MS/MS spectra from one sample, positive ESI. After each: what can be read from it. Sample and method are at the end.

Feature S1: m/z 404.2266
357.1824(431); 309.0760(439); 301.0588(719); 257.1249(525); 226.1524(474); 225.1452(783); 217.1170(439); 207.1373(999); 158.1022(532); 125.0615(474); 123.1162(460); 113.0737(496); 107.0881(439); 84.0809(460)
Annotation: Small ions: 123.1162 C9H15+, 84.0809 C5H10N+. Commonly read as 84.0809 (lysine or pipecolate immonium), though other structures fit. No confident formula. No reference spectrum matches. RT = 2.4 min

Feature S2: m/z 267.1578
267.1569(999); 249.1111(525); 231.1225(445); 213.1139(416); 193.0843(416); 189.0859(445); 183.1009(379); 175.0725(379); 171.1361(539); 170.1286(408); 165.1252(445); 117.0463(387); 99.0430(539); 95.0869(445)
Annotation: Small ions: 170.1286 C8H16N3O+. No confident formula. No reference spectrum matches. RT = 2.5 min

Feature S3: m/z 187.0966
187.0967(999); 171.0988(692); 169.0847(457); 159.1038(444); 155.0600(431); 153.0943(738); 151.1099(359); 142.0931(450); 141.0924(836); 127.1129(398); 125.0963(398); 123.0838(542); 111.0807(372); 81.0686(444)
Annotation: Ion formula probably C9H15O4+. Some main peaks are unassigned, so the spectrum may be mixed. RT = 2.5 min

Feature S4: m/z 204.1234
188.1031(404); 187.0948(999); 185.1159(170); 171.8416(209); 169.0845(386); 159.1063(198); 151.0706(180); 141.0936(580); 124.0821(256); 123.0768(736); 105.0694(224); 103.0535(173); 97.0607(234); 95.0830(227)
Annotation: Composition C9H18NO4+; not identified further. This scan alone may not settle the call. Some main peaks are unassigned, so the spectrum may be mixed. RT = 2.5 min

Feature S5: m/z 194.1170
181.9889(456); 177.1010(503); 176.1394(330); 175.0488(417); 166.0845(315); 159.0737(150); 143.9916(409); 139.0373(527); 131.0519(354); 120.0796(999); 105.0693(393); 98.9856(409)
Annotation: Neutral losses: C2H4 to 166.0845. Small ions: 105.0693 C8H9+. No confident formula. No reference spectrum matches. RT = 2.6 min

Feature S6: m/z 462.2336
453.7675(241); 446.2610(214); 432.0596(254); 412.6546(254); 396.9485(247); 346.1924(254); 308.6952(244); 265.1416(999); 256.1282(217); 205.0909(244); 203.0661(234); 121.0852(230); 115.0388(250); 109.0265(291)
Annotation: Ion formula probably C21H36NO10+. This scan alone may not settle the call. RT = 2.6 min

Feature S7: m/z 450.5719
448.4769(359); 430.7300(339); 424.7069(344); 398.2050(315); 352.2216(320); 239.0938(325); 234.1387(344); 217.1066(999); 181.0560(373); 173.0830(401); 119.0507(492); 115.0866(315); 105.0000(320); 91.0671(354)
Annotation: Small ions: 115.0866 C5H11N2O+. No confident formula. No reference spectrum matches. RT = 2.6 min

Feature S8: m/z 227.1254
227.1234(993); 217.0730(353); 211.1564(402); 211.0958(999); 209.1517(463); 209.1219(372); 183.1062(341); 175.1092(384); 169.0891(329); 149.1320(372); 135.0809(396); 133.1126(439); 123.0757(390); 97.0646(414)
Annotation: Small ions: 149.1320 C11H17+. No confident formula. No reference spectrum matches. RT = 2.6 min

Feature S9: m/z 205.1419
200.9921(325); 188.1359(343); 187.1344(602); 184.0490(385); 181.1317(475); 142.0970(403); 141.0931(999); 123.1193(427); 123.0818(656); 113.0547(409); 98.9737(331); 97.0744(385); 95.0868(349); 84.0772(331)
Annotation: No confident formula. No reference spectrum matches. RT = 2.6 min

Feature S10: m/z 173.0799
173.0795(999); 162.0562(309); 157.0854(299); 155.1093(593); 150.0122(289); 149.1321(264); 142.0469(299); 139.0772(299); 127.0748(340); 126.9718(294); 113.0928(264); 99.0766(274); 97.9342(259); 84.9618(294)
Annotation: Neutral losses: CH2O2 to 127.0748. No confident formula. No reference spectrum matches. RT = 2.6 min

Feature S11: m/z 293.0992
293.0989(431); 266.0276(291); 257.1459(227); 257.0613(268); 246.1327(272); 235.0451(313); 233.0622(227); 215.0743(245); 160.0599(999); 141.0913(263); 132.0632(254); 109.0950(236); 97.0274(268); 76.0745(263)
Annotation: [M+H]+ of C10H16N2O8; best candidate, uncertain: EDTA, O=C(O)CN(CCN(CC(=O)O)CC(=O)O)CC(=O)O. RT = 2.6 min

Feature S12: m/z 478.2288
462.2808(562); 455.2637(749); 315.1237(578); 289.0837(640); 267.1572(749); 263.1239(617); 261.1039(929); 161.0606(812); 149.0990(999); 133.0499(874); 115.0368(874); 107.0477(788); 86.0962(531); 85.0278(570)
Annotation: Composition C21H36NO11+; not identified further. This scan alone may not settle the call. RT = 2.7 min

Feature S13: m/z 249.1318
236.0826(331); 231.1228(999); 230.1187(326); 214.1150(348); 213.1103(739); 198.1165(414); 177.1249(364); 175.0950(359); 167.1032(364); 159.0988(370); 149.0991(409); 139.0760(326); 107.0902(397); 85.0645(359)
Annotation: Neutral losses: 2 H2O to 213.1103. Small ions: 85.0645 C5H9O+. No confident formula. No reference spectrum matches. RT = 2.7 min

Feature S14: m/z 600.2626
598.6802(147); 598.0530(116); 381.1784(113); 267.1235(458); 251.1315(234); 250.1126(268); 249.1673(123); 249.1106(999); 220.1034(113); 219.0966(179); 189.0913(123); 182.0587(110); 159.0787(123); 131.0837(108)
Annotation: Composition C28H42NO13+; not identified further. This scan alone may not settle the call. RT = 2.7 min

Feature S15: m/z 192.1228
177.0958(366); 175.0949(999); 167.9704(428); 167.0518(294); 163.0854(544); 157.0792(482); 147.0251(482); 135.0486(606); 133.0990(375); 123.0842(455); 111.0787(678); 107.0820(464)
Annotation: Ion formula probably C8H18NO4+. This scan alone may not settle the call. Some main peaks are unassigned, so the spectrum may be mixed. RT = 2.8 min

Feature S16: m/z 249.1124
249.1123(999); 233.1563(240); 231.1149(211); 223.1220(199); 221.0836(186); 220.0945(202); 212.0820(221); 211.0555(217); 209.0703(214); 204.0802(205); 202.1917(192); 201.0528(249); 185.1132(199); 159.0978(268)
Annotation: Composition C14H17O4+; not identified further. This scan alone may not settle the call. Some main peaks are unassigned, so the spectrum may be mixed. RT = 2.8 min

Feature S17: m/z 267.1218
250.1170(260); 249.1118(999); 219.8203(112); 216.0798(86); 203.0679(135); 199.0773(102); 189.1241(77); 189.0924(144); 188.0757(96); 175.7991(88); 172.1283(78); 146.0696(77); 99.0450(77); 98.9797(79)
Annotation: Ion formula probably C14H19O5+. May be an in-source fragment. (p = 0.81). RT = 2.8 min.
Peak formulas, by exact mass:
- 249.1118 = C14H17O4+ (loss of H2O)
- 99.0450 = C5H7O2+ (loss of C9H12O3)

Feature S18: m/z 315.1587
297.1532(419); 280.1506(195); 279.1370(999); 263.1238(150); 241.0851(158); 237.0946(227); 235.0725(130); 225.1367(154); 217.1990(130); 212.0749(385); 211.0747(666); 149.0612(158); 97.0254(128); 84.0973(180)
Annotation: Ion formula probably C19H23O4+. Some main peaks are unassigned, so the spectrum may be mixed. RT = 2.8 min

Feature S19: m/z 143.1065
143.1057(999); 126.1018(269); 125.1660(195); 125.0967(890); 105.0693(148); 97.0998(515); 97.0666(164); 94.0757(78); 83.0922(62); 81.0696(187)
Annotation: Composition C8H15O2+; not identified further. This scan alone may not settle the call. RT = 2.8 min

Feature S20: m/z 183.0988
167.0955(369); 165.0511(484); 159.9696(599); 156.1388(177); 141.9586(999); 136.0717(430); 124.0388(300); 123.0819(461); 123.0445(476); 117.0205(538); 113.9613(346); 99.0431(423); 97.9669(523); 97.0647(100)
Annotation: Small ions: 123.0445 C7H7O2+. No confident formula. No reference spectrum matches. RT = 2.8 min

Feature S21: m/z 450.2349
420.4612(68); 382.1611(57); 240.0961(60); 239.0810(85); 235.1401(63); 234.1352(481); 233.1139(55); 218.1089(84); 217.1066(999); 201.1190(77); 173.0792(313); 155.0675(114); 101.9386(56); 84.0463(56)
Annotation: Ion formula probably C20H36NO10+. Another ion of the same compound would help confirm this. (p = 0.72). RT = 2.9 min.
Peak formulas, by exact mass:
- 217.1066 = C10H17O5+

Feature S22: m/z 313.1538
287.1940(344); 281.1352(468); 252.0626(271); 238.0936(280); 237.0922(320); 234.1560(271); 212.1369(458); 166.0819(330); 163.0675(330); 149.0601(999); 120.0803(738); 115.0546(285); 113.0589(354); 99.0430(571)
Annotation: Small ions: 120.0803 C8H10N+, 115.0546 C9H7+. Commonly read as 120.0803 (phenylalanine immonium), though other structures fit. No confident formula. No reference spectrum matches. RT = 2.9 min

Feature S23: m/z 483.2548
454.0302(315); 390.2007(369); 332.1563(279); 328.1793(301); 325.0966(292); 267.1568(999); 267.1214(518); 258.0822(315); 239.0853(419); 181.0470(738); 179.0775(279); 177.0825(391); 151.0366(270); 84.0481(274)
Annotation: No confident formula. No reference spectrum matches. RT = 2.9 min

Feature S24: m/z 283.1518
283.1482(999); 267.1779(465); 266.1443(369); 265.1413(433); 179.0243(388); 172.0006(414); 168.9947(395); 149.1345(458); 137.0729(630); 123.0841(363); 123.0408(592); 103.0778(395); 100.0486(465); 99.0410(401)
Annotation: Neutral losses: H2O to 265.1413. No confident formula. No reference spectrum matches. RT = 2.9 min

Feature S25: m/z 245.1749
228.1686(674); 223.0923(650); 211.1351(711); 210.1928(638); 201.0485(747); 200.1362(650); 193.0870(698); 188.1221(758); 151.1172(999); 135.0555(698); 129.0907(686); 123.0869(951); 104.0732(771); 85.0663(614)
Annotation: Ion formula probably C13H25O4+. Some main peaks are unassigned, so the spectrum may be mixed. RT = 2.9 min

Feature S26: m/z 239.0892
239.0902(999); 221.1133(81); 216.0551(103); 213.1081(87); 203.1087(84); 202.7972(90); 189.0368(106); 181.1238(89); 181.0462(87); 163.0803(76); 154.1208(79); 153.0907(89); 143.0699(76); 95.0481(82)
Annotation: Ion formula probably C10H16NaO5+. Another ion of the same compound would help confirm this. RT = 2.9 min

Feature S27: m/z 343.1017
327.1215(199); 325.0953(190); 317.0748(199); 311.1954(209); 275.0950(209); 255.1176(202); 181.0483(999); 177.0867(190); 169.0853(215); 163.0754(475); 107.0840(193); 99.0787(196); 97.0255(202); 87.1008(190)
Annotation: Ion formula probably C15H19O9+. This scan alone may not settle the call. Some main peaks are unassigned, so the spectrum may be mixed. RT = 2.9 min

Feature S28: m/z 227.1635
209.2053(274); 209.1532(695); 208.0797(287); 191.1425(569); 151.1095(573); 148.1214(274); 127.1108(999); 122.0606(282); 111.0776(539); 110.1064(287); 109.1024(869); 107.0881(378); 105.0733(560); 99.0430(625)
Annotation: Ion formula probably C13H23O3+. This scan alone may not settle the call. Some main peaks are unassigned, so the spectrum may be mixed. RT = 2.9 min

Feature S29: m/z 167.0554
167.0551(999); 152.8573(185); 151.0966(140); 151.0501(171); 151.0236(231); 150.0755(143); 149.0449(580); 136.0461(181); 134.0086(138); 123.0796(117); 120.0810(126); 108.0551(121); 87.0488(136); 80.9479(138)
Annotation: Neutral losses: H2O to 149.0449. Small ions: 108.0551 C5H6N3+. No confident formula. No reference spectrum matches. RT = 3.0 min

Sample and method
Organism or sample type: Homo sapiens
MS platform: maXis
Sample: method: C18 reverse phase, ESI positive, maXis; extract: ethanol-water (1:1); clinical group: psoriasis; material: skin swab
Title: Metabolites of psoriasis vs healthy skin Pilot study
